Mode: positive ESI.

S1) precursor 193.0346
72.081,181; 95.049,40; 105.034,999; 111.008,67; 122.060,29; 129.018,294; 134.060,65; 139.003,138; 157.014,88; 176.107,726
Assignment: Composition C6H9O7+; not identified further. Some main peaks are unassigned, so the spectrum may be mixed. Eluted at 304 s.

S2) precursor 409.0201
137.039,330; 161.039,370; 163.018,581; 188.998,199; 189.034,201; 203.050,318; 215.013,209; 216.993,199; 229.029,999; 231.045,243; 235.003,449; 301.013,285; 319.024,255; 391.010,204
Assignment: Reads as metal adduct ion. Eluted at 304 s.

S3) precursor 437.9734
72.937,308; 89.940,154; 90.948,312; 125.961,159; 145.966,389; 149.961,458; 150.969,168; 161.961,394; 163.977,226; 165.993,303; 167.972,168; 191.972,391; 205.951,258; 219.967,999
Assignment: Reads as inorganic or metal-containing ion. Eluted at 311 s.

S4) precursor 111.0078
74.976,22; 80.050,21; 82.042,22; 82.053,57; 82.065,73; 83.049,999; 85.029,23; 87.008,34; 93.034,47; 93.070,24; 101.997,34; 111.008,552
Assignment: Composition C5H3O3+; not identified further. May be an in-source fragment. Eluted at 313 s.

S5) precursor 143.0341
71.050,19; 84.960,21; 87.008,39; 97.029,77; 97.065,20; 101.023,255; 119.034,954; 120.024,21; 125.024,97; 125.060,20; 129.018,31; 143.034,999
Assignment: Composition C6H7O4+; not identified further. Eluted at 314 s.

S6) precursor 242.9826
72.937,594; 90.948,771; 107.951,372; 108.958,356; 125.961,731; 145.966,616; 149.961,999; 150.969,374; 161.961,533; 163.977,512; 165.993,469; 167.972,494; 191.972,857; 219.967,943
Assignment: Reads as inorganic or metal-containing ion. Eluted at 315 s.

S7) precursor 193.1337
72.081,171 "C4H10N+ from *CCCCN"; 95.049,33; 105.034,999 "C7H5O+ benzoyl"; 111.008,28; 122.060,23; 129.018,120; 134.060,60 "C8H8NO+ from *CNC(=O)c1ccccc1"; 139.003,57; 157.013,34; 176.107,710 "C11H14NO+ loss of NH3"; 193.134,150 "C11H17N2O+ (precursor)"
Assignment: [M+H]+ of C11H16N2O, probably Aminobutyl benzamide, NCCCCNC(=O)c1ccccc1. Likely class: Benzene and substituted derivatives. Eluted at 316 s.
Structure candidates for C11H16N2O [M+H]+, most likely first: 75% Aminobutyl benzamide, NCCCCNC(=O)c1ccccc1; 25% not listed

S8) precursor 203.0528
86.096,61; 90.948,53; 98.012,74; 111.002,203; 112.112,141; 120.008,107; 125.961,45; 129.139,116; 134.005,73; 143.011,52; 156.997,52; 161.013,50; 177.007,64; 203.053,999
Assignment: No formula scored well. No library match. Eluted at 317 s.

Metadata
Organism: Solanum lycopersicum
Acquired on: Q Exactive
Sample: extract: methanol-water (1:1); material: Mesocarp; method: Scherzo column, positive ESI, Q Exactive
Dataset: Tomato Endophyte Positive Mode
Tags: Tomato, Endophyte
MassIVE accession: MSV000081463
